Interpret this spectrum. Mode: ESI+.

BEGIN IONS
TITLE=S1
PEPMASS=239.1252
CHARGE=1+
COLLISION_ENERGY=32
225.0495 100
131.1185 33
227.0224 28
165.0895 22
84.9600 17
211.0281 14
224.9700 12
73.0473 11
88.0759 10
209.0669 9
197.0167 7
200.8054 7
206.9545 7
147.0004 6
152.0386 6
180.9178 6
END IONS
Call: Likely siloxane background ion. A better scan would help confirm this. Confidence 0.93. The spectrum may be mixed. Retention 528 s.

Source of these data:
Organism: Homo sapiens
Instrument: Thermo Q Exactive HF-X Orbitrap
Preparation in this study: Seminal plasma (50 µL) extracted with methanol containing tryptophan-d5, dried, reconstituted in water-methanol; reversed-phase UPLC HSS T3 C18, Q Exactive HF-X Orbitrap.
Sample: birth outcome: Live birth; material: seminal plasma; clinical group: normal semen quality; seminal quality: NSQ
Project: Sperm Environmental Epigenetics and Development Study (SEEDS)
